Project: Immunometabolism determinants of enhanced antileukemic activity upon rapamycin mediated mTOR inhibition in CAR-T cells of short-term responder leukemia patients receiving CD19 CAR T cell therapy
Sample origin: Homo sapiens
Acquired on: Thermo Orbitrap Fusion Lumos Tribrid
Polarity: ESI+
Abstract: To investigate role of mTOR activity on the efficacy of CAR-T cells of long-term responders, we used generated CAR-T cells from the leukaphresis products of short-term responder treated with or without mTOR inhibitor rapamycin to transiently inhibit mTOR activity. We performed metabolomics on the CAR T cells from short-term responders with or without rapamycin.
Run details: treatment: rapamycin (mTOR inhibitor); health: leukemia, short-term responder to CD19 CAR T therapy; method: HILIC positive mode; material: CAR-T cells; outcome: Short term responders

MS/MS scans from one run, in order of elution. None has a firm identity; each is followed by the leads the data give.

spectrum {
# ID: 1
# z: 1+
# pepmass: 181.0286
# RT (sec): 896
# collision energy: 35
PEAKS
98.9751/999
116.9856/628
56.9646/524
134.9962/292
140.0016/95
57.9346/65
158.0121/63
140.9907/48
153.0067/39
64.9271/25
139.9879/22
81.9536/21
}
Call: Reads as inorganic or metal-containing ion.

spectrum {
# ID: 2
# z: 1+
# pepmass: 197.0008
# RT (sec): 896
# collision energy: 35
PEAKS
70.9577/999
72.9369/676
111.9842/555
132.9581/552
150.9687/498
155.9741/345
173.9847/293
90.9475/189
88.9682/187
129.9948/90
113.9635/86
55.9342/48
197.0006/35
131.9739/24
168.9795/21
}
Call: Reads as inorganic or metal-containing ion.

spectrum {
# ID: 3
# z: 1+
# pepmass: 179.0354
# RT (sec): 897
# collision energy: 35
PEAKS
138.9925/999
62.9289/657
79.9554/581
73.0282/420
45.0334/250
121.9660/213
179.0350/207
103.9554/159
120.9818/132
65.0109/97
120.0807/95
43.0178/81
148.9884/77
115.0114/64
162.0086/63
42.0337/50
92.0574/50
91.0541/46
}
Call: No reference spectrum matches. No formula scored well. Low-mass fragments fit 73.0282 C3H5O2+, 45.0334 C2H5O+, 43.0178 C2H3O+.

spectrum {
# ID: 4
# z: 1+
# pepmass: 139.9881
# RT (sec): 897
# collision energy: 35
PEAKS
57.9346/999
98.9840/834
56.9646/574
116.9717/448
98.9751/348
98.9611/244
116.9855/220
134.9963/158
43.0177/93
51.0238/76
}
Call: Reads as inorganic or metal-containing ion. The spectrum may be mixed.

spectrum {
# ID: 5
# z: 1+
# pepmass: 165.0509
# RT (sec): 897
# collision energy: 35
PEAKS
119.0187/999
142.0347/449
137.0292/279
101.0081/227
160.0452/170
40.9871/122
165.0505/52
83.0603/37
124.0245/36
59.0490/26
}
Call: Likely magnesium adduct ion: MgC6H9N2O2+.

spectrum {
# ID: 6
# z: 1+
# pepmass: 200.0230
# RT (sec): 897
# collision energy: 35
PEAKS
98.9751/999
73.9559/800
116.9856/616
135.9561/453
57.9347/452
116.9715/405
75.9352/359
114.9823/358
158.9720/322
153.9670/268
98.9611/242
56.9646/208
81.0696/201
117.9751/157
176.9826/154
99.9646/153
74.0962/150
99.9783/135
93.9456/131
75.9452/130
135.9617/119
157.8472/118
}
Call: Reads as inorganic or metal-containing ion.

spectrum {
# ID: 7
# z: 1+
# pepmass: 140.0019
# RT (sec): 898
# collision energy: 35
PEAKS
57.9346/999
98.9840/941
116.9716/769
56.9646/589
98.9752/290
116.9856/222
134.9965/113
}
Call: Reads as inorganic or metal-containing ion.

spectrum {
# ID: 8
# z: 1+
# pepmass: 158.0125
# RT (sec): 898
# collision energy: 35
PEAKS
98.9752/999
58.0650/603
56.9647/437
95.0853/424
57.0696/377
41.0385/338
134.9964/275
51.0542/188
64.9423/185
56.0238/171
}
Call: Reads as inorganic or metal-containing ion.

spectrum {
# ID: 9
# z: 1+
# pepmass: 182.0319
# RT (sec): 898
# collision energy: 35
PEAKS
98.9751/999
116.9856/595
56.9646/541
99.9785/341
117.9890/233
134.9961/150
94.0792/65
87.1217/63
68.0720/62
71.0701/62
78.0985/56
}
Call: Reads as inorganic or metal-containing ion.

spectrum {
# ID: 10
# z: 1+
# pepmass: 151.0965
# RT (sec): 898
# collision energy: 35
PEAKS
45.0334/999 "C2H5O+"
89.0595/116 "C4H9O2+ (loss of C2H6O2)"
42.0337/32
}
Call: Tentatively Triethylene glycol, OCCOCCOCCO (C6H14O4, [M+H]+). Class: Organooxygen compounds.
Possible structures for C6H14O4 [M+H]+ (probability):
- Triethylene glycol, OCCOCCOCCO, p=54%
- not listed, p=46%

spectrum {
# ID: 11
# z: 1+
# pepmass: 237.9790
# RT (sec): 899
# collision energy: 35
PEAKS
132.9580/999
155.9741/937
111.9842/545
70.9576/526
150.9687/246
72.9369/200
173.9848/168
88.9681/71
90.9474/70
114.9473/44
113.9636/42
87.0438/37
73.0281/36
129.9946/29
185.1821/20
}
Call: Reads as inorganic or metal-containing ion.

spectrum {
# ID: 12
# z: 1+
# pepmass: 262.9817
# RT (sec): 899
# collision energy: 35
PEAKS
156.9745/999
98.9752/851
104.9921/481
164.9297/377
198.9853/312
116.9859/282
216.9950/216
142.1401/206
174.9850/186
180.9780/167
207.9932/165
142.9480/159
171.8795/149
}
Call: Reads as inorganic or metal-containing ion.

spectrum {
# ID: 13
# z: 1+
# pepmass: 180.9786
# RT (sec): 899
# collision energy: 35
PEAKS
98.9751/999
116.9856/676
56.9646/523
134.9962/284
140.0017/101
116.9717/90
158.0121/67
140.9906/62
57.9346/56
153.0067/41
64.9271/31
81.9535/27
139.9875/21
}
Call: Likely calcium adduct ion: CaC4H3N3O3+. The spectrum may be mixed.

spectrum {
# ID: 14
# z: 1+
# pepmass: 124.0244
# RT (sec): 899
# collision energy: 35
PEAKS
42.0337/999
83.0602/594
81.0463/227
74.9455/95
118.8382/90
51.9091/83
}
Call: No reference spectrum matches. No formula scored well. The spectrum may be mixed.

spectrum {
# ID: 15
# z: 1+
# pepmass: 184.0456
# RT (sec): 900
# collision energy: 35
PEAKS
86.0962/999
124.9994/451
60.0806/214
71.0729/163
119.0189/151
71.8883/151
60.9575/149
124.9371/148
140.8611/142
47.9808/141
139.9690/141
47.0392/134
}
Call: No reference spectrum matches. No formula scored well.

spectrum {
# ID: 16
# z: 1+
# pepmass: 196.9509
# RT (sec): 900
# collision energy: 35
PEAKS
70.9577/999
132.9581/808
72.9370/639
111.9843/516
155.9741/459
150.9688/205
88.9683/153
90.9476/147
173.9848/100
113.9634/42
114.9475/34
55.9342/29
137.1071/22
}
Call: Reads as inorganic or metal-containing ion. The spectrum may be mixed.

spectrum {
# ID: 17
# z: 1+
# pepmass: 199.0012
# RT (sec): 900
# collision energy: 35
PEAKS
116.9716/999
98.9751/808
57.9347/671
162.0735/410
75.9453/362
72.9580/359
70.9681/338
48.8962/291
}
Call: Reads as inorganic or metal-containing ion.

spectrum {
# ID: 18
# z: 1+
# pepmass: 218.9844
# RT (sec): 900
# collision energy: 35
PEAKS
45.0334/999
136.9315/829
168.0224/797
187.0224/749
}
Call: Reads as inorganic or metal-containing ion. This scan alone may not settle the call.

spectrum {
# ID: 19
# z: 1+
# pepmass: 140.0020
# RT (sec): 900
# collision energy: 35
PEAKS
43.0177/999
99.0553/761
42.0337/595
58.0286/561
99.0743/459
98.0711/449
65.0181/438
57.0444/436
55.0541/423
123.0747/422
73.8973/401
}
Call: Reads as inorganic or metal-containing ion. This scan alone may not settle the call.

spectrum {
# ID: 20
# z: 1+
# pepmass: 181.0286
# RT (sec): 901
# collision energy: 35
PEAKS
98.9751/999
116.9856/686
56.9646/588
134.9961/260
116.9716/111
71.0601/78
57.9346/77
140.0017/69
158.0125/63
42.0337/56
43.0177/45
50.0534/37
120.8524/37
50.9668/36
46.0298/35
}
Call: Reads as inorganic or metal-containing ion.

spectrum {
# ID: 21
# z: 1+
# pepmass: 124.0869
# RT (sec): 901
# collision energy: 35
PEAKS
42.0337/999 "C2H4N+ (loss of C4H6N2)"
124.0867/210 "C6H10N3+ (precursor)"
83.0602/45 "C4H7N2+ (loss of C2H3N)"
}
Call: C6H10N3+; most likely C6H9N3 as [M+H]+. No structure assigned.
Possible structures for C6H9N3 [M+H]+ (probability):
- 3,3'-Iminobispropanenitrile, N#CCCNCCC#N, p=30%
- 2-amino-4,6-dimethylpyrimidine, Cc1cc(C)nc(N)n1, p=15%
- 2,5-dimethylpyrimidin-4-amine, Cc1ncc(C)c(N)n1, p=11%
- not listed, p=44%

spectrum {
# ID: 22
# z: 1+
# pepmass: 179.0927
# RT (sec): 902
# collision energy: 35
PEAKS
95.0601/999 "C5H7N2+ (loss of C3H4N2O)"
137.0819/940 "C6H9N4+ (loss of C2H2O)"
68.0493/611 "C4H6N+"
69.0445/205 "C3H5N2+"
73.0282/201
42.0337/199 "C2H4N+"
43.0177/153 "C2H3O+"
110.0709/122 "C5H8N3+ (loss of C3H3NO)"
179.0926/119 "C8H11N4O+ (precursor)"
96.0441/101 "C5H6NO+ (loss of C3H5N3)"
45.0334/82 "C2H5O+"
120.0555/80 "C6H6N3+ (loss of C2H5NO)"
96.0555/76 "C4H6N3+ (loss of C4H5NO)"
44.0494/54 "C2H6N+"
43.0290/50
83.0603/48 "C4H7N2+ (loss of C4H4N2O)"
97.0632/44
93.0446/41 "C5H5N2+ (loss of C3H6N2O)"
79.0288/34
67.0288/33
92.9603/31
167.9085/31
}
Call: C8H11N4O+; most likely C8H10N4O as [M+H]+. No structure assigned.
